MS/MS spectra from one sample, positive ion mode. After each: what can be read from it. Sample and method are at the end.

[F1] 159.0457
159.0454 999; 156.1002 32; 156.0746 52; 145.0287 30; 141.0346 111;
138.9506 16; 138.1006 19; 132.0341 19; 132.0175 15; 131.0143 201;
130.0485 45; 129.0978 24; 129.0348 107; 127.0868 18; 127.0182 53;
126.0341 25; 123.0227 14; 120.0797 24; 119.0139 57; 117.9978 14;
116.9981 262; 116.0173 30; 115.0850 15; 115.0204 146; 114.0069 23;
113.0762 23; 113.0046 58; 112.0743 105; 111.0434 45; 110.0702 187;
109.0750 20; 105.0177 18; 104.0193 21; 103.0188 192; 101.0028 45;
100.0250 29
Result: Tentative composition C7H11O2S+. May be an in-source fragment. It comes off at 10.1 min. CE 10.

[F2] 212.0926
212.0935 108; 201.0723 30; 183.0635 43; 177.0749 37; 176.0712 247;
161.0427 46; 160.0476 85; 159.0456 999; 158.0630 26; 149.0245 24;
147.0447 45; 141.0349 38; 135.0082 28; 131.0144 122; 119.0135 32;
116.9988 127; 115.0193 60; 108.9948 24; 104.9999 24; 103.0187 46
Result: Mass differences fit 2 H2O to 176.0712. Formula candidates: C7H18NO4S+ (score 0.34, explains 48%). It comes off at 10.1 min. CE 14.5.

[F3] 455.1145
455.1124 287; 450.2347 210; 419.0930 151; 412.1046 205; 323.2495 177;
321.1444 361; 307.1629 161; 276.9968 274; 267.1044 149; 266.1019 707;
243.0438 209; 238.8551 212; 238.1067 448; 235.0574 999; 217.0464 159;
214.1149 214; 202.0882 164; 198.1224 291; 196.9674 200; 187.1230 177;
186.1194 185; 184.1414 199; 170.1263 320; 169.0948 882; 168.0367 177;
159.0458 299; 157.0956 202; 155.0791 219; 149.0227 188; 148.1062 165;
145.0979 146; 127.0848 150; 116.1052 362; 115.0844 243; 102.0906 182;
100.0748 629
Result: Mass differences fit 2 H2O to 419.0930. Low-mass fragments fit 148.1062 C5H14N3O2+. It comes off at 10.1 min. CE 34.

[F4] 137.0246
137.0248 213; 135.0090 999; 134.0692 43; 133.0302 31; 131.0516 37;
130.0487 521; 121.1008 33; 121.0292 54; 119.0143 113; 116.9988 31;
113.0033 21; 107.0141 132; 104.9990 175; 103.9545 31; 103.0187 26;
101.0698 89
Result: Mass differences fit H2O to 119.0143, CH2O to 107.0141, CH4O to 104.9990. It comes off at 10.1 min. CE 8.5.

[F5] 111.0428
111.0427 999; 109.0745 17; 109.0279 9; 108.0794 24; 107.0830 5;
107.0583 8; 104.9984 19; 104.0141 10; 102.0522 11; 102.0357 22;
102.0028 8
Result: Low-mass fragments fit 109.0279 C6H5O2+. It comes off at 10.0 min. CE 6.

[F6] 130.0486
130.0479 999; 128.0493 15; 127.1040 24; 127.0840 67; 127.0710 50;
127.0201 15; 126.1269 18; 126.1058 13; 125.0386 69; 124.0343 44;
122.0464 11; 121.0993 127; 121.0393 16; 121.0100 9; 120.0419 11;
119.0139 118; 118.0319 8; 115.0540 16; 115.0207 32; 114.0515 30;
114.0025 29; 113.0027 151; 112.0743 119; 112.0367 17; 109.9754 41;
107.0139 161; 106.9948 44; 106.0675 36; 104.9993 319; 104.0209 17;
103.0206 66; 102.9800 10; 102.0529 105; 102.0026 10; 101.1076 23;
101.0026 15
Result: Tentative composition C5H8NO3+. A better scan would help confirm this. It comes off at 10.1 min. CE 8.

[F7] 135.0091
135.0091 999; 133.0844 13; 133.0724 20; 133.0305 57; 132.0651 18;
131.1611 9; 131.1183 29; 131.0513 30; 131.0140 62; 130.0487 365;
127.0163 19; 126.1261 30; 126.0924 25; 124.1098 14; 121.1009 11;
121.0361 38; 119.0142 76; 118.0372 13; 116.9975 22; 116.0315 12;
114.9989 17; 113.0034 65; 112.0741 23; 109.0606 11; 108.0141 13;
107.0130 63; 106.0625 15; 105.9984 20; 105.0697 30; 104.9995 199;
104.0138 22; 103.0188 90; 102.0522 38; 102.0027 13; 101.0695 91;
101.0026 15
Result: Mass differences fit CO to 107.0130, CH2O to 104.9995. It comes off at 10.1 min. CE 8.

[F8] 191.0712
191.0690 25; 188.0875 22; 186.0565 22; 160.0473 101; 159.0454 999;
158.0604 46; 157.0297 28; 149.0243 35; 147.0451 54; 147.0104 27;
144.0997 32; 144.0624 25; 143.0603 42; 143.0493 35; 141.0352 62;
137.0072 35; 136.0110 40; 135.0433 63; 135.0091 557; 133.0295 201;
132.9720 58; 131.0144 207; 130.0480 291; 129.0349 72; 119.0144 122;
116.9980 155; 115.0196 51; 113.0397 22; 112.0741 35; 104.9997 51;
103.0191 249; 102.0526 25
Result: Probably not a sample metabolite as such: iron adduct ion, FeC7H19O2+. Confidence 0.67. It comes off at 10.0 min. CE 13.

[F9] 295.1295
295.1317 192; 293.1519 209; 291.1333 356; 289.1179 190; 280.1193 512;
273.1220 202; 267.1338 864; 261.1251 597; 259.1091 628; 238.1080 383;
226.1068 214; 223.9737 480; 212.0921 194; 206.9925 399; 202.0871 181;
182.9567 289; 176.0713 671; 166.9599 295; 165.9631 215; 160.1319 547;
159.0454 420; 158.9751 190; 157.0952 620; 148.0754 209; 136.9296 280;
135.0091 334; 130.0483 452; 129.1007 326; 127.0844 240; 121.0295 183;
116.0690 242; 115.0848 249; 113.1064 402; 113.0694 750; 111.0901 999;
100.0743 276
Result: Mass differences fit CO to 267.1338, 2 H2O to 259.1091. Low-mass fragments fit 130.0483 C5H8NO3+, 116.0690 C5H10NO2+, 115.0848 C5H11N2O+, 113.1064 C6H13N2+, 113.0694 C5H9N2O+, 111.0901 C6H11N2+. Formula candidates: C11H23N2O5S+ (score 0.29, explains 73%). It comes off at 10.1 min. CE 21.

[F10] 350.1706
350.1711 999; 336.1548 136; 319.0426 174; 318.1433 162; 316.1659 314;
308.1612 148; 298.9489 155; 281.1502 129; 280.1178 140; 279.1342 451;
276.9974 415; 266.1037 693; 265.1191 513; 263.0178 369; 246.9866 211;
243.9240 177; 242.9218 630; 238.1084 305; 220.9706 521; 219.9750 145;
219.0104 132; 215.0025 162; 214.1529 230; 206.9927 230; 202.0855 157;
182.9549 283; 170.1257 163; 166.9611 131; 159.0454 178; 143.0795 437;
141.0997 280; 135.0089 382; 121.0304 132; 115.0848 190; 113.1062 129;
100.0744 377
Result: Mass differences fit CH4O to 318.1433, C2H2O to 308.1612. Low-mass fragments fit 143.0795 C6H11N2O2+, 115.0848 C5H11N2O+, 113.1062 C6H13N2+. It comes off at 10.1 min. CE 26.

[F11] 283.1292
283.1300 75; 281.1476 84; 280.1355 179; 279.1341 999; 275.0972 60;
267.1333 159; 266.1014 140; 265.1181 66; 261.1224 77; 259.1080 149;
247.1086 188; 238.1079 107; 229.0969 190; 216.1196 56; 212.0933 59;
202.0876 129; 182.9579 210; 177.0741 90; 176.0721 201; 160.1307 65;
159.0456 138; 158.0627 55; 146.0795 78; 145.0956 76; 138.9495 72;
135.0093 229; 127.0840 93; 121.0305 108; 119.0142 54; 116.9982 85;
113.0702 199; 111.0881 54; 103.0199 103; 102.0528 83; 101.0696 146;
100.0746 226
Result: Reads as metal adduct ion. Confidence 0.54. It comes off at 10.1 min. CE 20.

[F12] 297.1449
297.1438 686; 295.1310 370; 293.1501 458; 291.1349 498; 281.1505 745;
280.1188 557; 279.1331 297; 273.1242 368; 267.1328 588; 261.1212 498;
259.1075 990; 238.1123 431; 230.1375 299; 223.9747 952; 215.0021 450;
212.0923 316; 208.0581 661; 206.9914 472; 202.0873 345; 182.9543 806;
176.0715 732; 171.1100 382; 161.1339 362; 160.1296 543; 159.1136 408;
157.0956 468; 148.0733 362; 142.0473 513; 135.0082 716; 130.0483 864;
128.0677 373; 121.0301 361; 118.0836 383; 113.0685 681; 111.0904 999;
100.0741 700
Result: Mass differences fit NH3 to 280.1188, H2O to 279.1331. Low-mass fragments fit 130.0483 C5H8NO3+, 111.0904 C6H11N2+. It comes off at 10.0 min. CE 21.

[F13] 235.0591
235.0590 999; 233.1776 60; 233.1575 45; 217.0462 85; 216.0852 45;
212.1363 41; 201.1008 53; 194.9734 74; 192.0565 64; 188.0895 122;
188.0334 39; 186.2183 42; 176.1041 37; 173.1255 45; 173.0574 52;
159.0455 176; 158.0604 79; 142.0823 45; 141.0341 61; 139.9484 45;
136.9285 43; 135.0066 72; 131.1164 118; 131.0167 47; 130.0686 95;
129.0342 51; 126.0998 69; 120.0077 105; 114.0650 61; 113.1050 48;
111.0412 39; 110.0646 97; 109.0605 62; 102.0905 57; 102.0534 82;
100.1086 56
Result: Low-mass fragments fit 114.0650 C4H8N3O+, 102.0534 C4H8NO2+. It comes off at 10.1 min. CE 16.

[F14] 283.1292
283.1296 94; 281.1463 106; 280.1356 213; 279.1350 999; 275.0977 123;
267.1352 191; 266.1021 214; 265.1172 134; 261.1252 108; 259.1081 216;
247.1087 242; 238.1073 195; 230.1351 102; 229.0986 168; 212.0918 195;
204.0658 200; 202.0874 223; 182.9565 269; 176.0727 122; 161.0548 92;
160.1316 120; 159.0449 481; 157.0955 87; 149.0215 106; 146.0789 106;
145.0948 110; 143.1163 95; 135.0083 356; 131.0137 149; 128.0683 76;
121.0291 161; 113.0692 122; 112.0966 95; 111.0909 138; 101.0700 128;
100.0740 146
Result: Reads as metal adduct ion. Confidence 0.54. It comes off at 9.9 min. CE 20.

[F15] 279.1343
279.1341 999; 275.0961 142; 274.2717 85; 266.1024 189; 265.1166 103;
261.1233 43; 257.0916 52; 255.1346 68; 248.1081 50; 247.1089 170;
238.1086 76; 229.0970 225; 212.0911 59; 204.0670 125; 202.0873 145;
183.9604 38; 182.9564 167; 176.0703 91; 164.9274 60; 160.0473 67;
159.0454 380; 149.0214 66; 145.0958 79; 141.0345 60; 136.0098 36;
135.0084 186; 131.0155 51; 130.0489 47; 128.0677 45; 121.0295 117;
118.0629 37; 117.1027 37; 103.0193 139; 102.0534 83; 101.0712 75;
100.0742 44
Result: Mass differences fit H2O to 261.1233, CH4O to 247.1089. Low-mass fragments fit 145.0958 C6H13N2O2+, 130.0489 C5H8NO3+, 102.0534 C4H8NO2+. It comes off at 10.1 min. CE 20.

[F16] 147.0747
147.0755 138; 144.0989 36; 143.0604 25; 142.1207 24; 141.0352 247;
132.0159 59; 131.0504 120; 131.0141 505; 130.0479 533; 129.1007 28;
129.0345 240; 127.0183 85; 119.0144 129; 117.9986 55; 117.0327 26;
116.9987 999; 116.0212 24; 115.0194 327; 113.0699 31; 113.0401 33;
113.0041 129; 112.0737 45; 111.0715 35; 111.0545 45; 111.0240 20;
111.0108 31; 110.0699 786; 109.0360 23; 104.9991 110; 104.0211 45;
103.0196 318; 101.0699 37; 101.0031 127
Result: Tentative composition C5H11N2O3+. Another ion of the same compound would help confirm this. Some main peaks are unassigned, so the spectrum may be mixed. It comes off at 10.0 min. CE 9.3.

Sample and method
Organism or sample type: Homo sapiens
Instrument: Agilent 6550 QTOF
Method: HILIC positive mode
Material: follicular fluid
This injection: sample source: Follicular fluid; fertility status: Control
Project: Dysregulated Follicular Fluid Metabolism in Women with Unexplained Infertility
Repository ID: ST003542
